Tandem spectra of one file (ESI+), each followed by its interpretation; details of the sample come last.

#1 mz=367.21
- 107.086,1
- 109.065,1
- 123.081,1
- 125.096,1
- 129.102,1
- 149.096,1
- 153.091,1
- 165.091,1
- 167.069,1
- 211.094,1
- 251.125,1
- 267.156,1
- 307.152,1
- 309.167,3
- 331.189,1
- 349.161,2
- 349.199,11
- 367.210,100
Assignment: Fragments with one fitting formula: 165.091 C10H13O2+, 149.096 C10H13O+, 129.102 C6H13N2O+, 125.096 C8H13O+, 123.081 C8H11O+, 109.065 C7H9O+, 107.086 C8H11+. Observed at 2.6 min.

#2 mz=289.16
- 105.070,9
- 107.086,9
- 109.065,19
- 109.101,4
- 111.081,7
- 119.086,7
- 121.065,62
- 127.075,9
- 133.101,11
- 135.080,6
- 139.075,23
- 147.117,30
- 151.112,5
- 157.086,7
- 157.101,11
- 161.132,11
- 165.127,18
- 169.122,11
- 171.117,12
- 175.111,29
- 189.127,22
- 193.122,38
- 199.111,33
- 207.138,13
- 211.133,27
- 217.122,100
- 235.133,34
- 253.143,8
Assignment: Fragments with one fitting formula: 171.117 C13H15+, 165.127 C11H17O+, 161.132 C12H17+, 157.101 C12H13+, 157.086 C8H13O3+, 151.112 C10H15O+, 147.117 C11H15+, 127.075 C7H11O2+, 119.086 C9H11+, 111.081 C7H11O+, 109.065 C7H9O+, 107.086 C8H11+, 105.070 C8H9+. Observed at 2.6 min.

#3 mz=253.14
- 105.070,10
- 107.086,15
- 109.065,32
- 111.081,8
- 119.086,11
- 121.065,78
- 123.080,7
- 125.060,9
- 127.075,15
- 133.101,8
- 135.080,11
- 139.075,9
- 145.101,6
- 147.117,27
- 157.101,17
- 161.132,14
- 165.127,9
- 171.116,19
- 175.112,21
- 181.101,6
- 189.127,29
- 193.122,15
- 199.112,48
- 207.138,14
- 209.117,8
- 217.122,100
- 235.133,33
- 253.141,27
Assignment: Fragments with one fitting formula: 127.075 C7H11O2+, 111.081 C7H11O+. Observed at 2.6 min.

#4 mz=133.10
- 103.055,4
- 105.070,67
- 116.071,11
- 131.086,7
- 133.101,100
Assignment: Fragments with one fitting formula: 131.086 C10H11+, 105.070 C8H9+, 103.055 C8H7+. Observed at 2.6 min.

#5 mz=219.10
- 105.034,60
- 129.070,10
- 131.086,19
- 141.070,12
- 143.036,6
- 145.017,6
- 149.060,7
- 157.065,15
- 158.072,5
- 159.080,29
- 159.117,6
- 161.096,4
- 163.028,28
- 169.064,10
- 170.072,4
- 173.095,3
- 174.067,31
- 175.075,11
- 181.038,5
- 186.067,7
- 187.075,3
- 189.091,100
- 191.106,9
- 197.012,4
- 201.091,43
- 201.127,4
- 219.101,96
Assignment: Fragments with one fitting formula: 159.117 C12H15+, 141.070 C11H9+, 131.086 C10H11+, 129.070 C10H9+. Observed at 2.6 min.

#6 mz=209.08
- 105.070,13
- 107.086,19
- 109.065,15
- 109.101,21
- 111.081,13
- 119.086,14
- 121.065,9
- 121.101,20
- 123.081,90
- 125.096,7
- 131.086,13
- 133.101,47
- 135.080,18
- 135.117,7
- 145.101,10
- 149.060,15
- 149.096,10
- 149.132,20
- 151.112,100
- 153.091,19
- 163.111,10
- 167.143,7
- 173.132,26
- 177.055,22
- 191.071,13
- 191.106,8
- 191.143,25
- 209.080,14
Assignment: Fragments with one fitting formula: 149.096 C10H13O+, 135.080 C9H11O+, 133.101 C10H13+, 131.086 C10H11+, 125.096 C8H13O+, 123.081 C8H11O+, 121.065 C8H9O+, 119.086 C9H11+, 111.081 C7H11O+, 109.101 C8H13+, 109.065 C7H9O+, 107.086 C8H11+, 105.070 C8H9+. Observed at 2.6 min.

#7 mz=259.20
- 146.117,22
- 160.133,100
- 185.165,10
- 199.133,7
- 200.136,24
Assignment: Fragments with one fitting formula: 160.133 C8H18NO2+, 146.117 C7H16NO2+. Observed at 2.6 min.

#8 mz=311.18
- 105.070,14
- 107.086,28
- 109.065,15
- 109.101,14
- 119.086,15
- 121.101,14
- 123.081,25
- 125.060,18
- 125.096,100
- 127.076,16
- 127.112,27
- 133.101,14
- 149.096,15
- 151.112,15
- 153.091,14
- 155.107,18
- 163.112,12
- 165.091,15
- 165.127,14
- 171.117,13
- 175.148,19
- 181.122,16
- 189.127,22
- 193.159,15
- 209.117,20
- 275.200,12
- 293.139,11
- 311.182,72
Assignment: Fragments with one fitting formula: 165.127 C11H17O+, 163.112 C11H15O+, 155.107 C9H15O2+, 151.112 C10H15O+, 149.096 C10H13O+, 133.101 C10H13+, 127.112 C8H15O+, 127.076 C7H11O2+, 125.096 C8H13O+, 125.060 C7H9O2+, 123.081 C8H11O+, 119.086 C9H11+, 109.101 C8H13+, 109.065 C7H9O+, 107.086 C8H11+, 105.070 C8H9+. Observed at 2.6 min.

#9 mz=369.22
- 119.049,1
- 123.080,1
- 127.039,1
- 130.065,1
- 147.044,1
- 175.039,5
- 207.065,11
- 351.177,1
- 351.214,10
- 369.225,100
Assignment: Fragments with one fitting formula: 130.065 C9H8N+, 123.080 C8H11O+. Observed at 2.6 min.

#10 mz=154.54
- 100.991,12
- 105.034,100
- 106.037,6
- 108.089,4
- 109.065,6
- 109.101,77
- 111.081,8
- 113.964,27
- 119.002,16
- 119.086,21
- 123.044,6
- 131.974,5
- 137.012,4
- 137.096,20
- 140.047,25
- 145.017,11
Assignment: No annotation. Observed at 2.6 min.

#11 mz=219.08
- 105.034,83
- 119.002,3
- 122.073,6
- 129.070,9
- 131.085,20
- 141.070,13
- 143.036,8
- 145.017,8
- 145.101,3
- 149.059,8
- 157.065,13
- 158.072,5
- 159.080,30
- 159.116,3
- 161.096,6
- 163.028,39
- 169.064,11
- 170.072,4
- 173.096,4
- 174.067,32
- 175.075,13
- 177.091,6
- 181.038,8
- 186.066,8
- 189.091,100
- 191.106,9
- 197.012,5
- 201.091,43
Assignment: Fragments with one fitting formula: 141.070 C11H9+, 131.085 C10H11+, 129.070 C10H9+. Observed at 2.6 min.

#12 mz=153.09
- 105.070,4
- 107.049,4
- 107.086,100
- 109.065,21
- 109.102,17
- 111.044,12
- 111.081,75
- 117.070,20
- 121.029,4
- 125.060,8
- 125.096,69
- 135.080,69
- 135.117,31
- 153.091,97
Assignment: Fragments with one fitting formula: 135.080 C9H11O+, 125.096 C8H13O+, 125.060 C7H9O2+, 111.081 C7H11O+, 111.044 C6H7O2+, 109.102 C8H13+, 109.065 C7H9O+, 107.086 C8H11+. Observed at 2.6 min.

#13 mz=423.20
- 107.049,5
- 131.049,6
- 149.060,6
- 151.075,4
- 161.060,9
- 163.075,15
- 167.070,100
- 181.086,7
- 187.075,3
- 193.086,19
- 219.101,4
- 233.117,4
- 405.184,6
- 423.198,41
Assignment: Not annotated. Observed at 2.6 min.

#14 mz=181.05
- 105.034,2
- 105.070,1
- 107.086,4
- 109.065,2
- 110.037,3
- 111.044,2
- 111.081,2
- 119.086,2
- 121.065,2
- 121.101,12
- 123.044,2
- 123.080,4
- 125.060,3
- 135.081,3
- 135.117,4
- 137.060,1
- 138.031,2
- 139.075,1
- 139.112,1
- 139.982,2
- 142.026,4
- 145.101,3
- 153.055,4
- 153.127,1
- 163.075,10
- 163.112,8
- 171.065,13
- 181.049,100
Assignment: Fragments with one fitting formula: 153.055 C8H9O3+, 125.060 C7H9O2+, 123.044 C7H7O2+, 121.065 C8H9O+, 111.044 C6H7O2+, 109.065 C7H9O+, 105.070 C8H9+. Observed at 2.6 min.

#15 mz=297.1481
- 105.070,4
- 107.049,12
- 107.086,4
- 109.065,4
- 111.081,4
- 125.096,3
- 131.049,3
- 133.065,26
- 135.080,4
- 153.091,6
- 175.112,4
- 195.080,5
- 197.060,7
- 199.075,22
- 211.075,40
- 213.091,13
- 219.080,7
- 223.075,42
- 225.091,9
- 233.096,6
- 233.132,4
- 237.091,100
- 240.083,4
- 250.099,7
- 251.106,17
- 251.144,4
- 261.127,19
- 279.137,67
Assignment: Reads as calcium adduct ion (CaC16H26ONa+). (p = 0.53). Observed at 2.7 min.

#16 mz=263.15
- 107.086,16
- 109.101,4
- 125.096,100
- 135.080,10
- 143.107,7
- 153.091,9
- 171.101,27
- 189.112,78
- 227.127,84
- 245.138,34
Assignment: Fragments with one fitting formula: 171.101 C9H15O3+, 143.107 C8H15O2+, 125.096 C8H13O+. Observed at 2.7 min.

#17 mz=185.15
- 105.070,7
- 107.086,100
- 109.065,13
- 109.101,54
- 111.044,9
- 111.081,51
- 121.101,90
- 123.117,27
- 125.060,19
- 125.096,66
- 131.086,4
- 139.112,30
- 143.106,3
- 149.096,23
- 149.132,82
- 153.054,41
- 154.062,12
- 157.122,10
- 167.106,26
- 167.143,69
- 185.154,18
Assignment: Not annotated. Observed at 2.7 min.

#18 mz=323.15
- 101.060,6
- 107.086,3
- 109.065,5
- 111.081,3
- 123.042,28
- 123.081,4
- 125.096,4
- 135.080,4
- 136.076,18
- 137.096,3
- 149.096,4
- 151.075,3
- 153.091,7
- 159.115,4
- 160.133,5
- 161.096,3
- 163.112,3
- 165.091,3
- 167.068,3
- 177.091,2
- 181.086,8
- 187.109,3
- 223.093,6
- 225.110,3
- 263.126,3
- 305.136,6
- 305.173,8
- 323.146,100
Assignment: Fragments with one fitting formula: 163.112 C11H15O+, 149.096 C10H13O+, 137.096 C9H13O+, 136.076 C8H10NO+, 135.080 C9H11O+, 125.096 C8H13O+, 123.081 C8H11O+, 111.081 C7H11O+, 109.065 C7H9O+, 107.086 C8H11+, 101.060 C5H9O2+. Often a marker: 136.076 (tyrosine immonium); isomers are possible. Observed at 2.7 min.

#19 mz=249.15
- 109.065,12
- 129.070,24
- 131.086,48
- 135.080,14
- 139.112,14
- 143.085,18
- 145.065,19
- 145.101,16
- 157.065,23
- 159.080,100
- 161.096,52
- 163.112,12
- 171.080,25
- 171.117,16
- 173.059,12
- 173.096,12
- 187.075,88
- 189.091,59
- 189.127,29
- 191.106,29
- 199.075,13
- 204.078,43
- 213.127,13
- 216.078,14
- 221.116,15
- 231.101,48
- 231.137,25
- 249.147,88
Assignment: Fragments with one fitting formula: 171.117 C13H15+, 163.112 C11H15O+, 145.101 C11H13+, 143.085 C11H11+, 139.112 C9H15O+, 135.080 C9H11O+, 131.086 C10H11+, 129.070 C10H9+, 109.065 C7H9O+. Observed at 2.7 min.

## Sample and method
Listed for the study as a whole: Homo sapiens, Felis catus
Mass spectrometer: qExactive
Study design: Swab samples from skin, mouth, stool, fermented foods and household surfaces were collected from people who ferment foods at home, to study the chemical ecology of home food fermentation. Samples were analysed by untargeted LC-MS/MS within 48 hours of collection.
Extract: 70% methanol swab extract
Method: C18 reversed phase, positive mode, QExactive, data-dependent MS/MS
Data set: Fermentation Festival Samples GNPS
